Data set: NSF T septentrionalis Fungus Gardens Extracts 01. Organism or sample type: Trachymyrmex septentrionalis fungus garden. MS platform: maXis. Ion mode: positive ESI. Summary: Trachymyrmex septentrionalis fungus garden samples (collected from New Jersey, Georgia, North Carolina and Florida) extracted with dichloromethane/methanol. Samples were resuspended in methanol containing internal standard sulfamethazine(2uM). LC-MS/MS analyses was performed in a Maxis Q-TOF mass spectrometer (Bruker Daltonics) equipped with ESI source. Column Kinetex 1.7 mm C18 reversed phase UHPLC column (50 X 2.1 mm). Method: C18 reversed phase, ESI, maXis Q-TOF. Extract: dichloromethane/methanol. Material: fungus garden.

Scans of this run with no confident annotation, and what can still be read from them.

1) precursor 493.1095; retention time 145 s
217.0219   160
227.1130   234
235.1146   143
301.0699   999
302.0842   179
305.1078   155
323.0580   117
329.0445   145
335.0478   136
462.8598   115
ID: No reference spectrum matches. Formula candidates: C22H25N2O7S2+ 0.12.

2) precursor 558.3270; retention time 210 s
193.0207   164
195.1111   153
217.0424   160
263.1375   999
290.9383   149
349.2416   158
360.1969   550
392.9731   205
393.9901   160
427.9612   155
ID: Ion formula probably C29H44N5O6+.

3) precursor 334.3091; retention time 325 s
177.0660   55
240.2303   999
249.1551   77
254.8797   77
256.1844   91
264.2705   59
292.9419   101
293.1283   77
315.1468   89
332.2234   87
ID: Ion formula probably C22H40NO+. A better scan would help confirm this.

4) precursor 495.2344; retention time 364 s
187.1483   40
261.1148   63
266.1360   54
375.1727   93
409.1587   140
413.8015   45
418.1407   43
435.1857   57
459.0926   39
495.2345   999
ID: Ion formula probably C27H36NaO7+.

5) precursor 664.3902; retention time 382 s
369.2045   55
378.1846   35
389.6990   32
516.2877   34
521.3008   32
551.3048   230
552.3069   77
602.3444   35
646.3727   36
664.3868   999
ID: Ion formula probably C31H55N5NaO9+. A better scan would help confirm this. (p = 0.80).
Peak assignments: 369.2045 = C21H30NaO4+; 378.1846 = C13H29N3NaO8+; 516.2877 = C22H43N3NaO9+; 664.3868 = C31H55N5NaO9+ precursor
Possible structures for C31H55N5O9 [M+Na]+ (probability): Stephensiolide D, CCCCCCCCCC(=O)NC1C(=O)NC(CO)C(=O)NC(CO)C(=O)NC(C(C)C)C(=O)NC(C(C)CC)C(=O)OC1C (26%); CCCCCCC1OC(=O)CN=C(O)C(C(C)O)N=C(O)C(CO)N=C(O)C(C(C)C)N=C(O)C(CC(C)C)N(C)C(=O)C1C (6%); CCCCCCC1OC(=O)CNC(=O)C(C(C)O)NC(=O)C(CO)NC(=O)C(C(C)CC)NC(=O)C(CC(C)C)NC(=O)C1C (4%); other (64%)

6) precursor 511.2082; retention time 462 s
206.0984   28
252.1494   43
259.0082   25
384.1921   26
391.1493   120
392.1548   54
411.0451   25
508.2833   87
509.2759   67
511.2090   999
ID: Ion formula probably C30H32NaO6+.

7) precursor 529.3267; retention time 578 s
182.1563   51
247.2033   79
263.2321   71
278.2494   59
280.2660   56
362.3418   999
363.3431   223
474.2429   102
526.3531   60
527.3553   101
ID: Ion formula probably C30H45N2O6+.

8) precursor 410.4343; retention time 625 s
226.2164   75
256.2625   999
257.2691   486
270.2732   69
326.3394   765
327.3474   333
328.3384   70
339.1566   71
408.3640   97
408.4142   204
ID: Ion formula probably C27H56NO+.
